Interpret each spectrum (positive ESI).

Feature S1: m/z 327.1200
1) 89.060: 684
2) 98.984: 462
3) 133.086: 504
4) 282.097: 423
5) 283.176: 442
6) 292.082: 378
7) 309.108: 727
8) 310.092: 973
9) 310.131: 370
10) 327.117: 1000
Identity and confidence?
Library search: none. Tentative formulas, best first: C14H19N2O7+ (score 0.42, explains 71%). Losses from the precursor: NH3 to 310.092. Low-mass fragments fit 133.086 C6H13O3+, 89.060 C4H9O2+. RT = 64 s

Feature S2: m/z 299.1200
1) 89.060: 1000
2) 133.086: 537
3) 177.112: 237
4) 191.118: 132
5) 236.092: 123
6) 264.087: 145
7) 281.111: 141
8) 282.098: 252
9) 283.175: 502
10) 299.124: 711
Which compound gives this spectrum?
Reads as calcium adduct ion (CaC10H27O5S+). (p = 0.58). RT = 57 s

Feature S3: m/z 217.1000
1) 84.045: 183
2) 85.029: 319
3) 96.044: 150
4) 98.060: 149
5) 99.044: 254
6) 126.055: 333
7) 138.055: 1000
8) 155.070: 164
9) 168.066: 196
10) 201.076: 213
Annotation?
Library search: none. Tentative formulas, best first: C9H17N2O2S+ (score 0.09, explains 61%). Low-mass fragments fit 85.029 C4H5O2+, 84.045 C4H6NO+. RT = 55 s

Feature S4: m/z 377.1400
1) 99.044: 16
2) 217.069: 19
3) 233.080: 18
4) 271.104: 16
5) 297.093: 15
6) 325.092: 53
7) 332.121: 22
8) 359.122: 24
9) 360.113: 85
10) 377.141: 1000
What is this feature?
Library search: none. No confident formula. Losses from the precursor: NH3 to 360.113. Low-mass fragments fit 99.044 C5H7O2+. RT = 64 s

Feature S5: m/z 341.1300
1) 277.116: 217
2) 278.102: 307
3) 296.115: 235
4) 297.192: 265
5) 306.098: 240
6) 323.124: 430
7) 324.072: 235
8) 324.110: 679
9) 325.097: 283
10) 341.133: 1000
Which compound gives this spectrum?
Reads as metal adduct ion. (p = 0.55). RT = 67 s

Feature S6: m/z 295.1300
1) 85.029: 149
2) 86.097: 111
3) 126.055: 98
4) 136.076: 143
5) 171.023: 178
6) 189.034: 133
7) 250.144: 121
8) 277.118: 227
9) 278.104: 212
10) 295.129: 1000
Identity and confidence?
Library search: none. No confident formula. Losses from the precursor: NH3 to 278.104. Low-mass fragments fit 86.097 C5H12N+, 85.029 C4H5O2+. RT = 57 s

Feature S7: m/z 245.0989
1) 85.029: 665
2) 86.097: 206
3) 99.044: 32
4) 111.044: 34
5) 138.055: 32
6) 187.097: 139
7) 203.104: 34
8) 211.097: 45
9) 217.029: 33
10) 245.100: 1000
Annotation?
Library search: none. No confident formula. RT = 66 s

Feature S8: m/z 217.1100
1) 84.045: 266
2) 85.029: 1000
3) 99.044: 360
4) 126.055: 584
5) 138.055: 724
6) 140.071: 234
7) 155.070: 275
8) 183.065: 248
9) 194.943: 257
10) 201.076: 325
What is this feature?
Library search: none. No confident formula. Low-mass fragments fit 84.045 C4H6NO+. RT = 62 s

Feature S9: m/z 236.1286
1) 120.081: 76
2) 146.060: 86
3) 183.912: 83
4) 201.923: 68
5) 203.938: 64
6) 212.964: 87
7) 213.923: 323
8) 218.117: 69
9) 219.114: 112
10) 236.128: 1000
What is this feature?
Tentative composition C13H18NO3+. A better scan would help confirm this. RT = 68 s

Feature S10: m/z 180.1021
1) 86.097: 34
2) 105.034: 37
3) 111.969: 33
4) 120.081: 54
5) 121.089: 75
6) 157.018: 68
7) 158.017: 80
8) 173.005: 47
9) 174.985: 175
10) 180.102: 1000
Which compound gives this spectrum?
C10H14NO2+; most likely C10H13NO2 as [M+H]+. No structure assigned. RT = 54 s

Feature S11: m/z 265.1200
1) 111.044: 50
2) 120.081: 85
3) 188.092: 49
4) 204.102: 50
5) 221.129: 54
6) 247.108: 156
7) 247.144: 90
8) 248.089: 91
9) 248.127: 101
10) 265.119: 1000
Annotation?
C13H17N2O4+; most likely C13H16N2O4 as [M+H]+. No structure assigned. (p = 0.72). RT = 63 s.
Peaks: m/z 111.044 C6H7O2+; m/z 120.081 C8H10N+; m/z 188.092 C8H14NO4+ (C5H3N lost); m/z 204.102 C12H14NO2+ (CH3NO2 lost); m/z 221.129 C12H17N2O2+ (CO2 lost); m/z 247.108 C13H15N2O3+ (H2O lost); m/z 265.119 precursor

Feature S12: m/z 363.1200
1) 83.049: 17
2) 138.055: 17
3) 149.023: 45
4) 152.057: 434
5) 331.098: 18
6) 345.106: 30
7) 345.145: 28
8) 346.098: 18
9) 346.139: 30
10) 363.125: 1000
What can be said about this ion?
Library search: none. No confident formula. RT = 59 s

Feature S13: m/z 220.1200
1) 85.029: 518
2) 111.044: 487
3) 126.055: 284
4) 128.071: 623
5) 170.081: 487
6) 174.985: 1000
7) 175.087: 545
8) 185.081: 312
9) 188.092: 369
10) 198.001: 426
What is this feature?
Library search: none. No confident formula. Low-mass fragments fit 85.029 C4H5O2+. RT = 63 s

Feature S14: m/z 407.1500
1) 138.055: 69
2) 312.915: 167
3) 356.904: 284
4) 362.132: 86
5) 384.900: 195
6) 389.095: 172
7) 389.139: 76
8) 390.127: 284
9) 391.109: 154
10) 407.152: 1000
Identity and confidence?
Tentative composition C25H19N4O2+. A better scan would help confirm this. RT = 62 s

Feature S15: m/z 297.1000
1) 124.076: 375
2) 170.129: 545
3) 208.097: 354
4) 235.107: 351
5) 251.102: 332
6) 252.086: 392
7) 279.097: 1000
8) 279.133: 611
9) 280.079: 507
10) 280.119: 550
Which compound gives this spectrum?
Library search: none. No confident formula. RT = 65 s

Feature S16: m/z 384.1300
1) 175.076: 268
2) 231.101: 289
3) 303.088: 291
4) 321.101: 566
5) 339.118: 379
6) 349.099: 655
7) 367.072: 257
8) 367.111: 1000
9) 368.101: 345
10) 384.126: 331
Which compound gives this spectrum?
Tentative composition C17H22NO9+. A better scan would help confirm this. (p = 0.56). RT = 57 s.
Peaks: m/z 175.076 C11H11O2+; m/z 231.101 C14H15O3+; m/z 303.088 C16H15O6+ (CH7NO3 lost); m/z 384.126 precursor

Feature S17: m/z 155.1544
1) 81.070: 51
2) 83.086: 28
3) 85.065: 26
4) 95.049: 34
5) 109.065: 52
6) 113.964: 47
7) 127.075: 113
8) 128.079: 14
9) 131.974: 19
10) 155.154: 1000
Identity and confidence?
The ion is C9H19N2+. A better scan would help confirm this. RT = 65 s

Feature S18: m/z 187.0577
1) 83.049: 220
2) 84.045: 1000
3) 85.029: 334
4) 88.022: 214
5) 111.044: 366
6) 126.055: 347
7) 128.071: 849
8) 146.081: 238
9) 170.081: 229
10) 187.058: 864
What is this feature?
Tentative composition C6H12NaO5+. This spectrum alone may not be enough to confirm it. Much of the strong signal is not assigned to this ion. RT = 55 s

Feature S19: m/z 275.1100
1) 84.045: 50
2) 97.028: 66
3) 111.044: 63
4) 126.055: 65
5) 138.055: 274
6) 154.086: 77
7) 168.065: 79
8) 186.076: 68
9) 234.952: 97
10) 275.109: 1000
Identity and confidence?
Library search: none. No confident formula. Low-mass fragments fit 84.045 C4H6NO+. RT = 54 s

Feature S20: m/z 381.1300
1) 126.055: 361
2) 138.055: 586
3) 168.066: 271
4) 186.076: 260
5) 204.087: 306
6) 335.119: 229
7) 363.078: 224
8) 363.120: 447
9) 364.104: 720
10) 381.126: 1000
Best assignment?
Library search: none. Tentative formulas, best first: C17H21N2O8+ (score 0.82, explains 74%). If right, neutral C17H20N2O8, [M+H]+. If C17H21N2O8+: fragments: 364.104 C17H18NO8+, 363.120 C17H19N2O7+, 204.087 C8H14NO5+, 186.076 C8H12NO4+, 168.066 C8H10NO3+, 138.055 C7H8NO2+, 126.055 C6H8NO2+. Losses from the precursor: NH3 to 364.104, H2O to 363.120. RT = 60 s

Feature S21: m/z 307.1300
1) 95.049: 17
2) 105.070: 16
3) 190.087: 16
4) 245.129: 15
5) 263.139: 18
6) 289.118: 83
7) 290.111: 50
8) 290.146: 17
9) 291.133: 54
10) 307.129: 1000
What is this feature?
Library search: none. No confident formula. Low-mass fragments fit 105.070 C8H9+. RT = 65 s

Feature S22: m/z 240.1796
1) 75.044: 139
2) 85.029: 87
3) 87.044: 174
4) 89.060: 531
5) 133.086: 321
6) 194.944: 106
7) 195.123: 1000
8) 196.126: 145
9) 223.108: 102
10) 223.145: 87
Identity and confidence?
C10H26NO5+; most likely C10H22O5 as [M+NH4]+. No structure assigned. Class: Organooxygen compounds. A better scan would help confirm this. (p = 0.87). RT = 73 s.
Structure candidates for C10H22O5 [M+NH4]+, most likely first: 3,6,9,12-Tetraoxatetradecan-1-ol, CCOCCOCCOCCOCCO 0.39; something else 0.61
Peaks: m/z 75.044 C3H7O2+; m/z 85.029 C4H5O2+; m/z 87.044 C4H7O2+; m/z 89.060 C4H9O2+; m/z 195.123 C8H19O5+ (C2H7N lost)

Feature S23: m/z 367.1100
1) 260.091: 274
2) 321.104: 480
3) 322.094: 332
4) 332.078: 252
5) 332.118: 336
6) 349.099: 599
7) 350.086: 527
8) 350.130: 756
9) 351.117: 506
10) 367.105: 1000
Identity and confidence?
Reads as metal adduct ion. (p = 0.55). RT = 75 s

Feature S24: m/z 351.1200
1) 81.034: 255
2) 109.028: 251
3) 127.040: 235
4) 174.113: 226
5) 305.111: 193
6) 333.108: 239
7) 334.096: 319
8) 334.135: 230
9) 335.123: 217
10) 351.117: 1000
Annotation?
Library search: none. No confident formula. Low-mass fragments fit 127.040 C6H7O3+, 81.034 C5H5O+. RT = 59 s

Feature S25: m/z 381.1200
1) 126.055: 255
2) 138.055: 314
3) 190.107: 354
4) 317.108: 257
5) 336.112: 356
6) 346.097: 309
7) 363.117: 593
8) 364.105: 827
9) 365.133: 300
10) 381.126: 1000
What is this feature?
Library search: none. No confident formula. RT = 69 s

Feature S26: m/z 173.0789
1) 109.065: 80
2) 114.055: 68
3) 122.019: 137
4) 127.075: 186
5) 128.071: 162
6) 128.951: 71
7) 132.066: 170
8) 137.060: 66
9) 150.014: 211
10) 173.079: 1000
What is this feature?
Tentative composition C6H14NaO4+. This spectrum alone may not be enough to confirm it. RT = 64 s

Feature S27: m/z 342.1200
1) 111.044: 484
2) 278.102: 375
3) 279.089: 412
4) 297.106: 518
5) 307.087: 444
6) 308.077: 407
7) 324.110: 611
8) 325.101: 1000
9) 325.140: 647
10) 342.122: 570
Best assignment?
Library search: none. No confident formula. Losses from the precursor: H2O to 324.110. RT = 58 s

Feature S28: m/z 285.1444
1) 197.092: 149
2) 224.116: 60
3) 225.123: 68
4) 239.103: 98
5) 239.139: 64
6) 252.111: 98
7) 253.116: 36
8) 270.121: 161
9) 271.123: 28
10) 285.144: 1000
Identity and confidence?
[M+H]+ of C13H20N2O5, probably Palythene, CC=CNC1=C(OC)C(=NCC(=O)O)CC(O)(CO)C1. Class: Carboxylic acids and derivatives. (p = 0.74). RT = 55 s.
Structure candidates for C13H20N2O5 [M+H]+, most likely first: Palythene, CC=CNC1=C(OC)C(=NCC(=O)O)CC(O)(CO)C1 0.74; something else 0.26
Peaks: m/z 197.092 C9H13N2O3+ (C4H8O2 lost); m/z 224.116 C11H16N2O3+•; m/z 225.123 C11H17N2O3+ from *N=C1CC(O)(CO)CC(NC=CC)=C1OC; m/z 239.103 C11H15N2O4+ (C2H6O lost); m/z 239.139 C12H19N2O3+ (CH2O2 lost); m/z 252.111 C12H16N2O4+•; m/z 270.121 C12H18N2O5+•; m/z 285.144 precursor

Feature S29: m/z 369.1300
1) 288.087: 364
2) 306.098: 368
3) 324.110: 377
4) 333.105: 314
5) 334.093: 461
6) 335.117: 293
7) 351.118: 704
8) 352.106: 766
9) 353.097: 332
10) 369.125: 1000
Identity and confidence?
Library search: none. Tentative formulas, best first: C17H25N2O3S2+ (score 0.27, explains 74%). Losses from the precursor: H2O + NH3 to 334.093, CH3NO to 324.110. RT = 67 s

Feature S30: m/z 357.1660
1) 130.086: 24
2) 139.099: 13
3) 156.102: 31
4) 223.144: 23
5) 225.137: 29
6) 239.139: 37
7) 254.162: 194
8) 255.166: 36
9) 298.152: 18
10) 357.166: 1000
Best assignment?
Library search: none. Tentative formulas, best first: C16H25N2O7+ (score 0.25, explains 87%). RT = 67 s

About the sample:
Source given for the study: environmental samples
Mass spectrometer: Q Exactive
Preparation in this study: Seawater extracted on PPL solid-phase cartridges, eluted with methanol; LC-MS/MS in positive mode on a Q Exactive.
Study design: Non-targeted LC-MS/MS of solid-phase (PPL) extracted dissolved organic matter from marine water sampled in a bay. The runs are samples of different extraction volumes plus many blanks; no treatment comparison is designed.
Extract: PPL solid-phase extraction
Method: positive mode
Material: seawater dissolved organic matter
Title: Marine DOM Hawaii K-Bay Survey
Keywords: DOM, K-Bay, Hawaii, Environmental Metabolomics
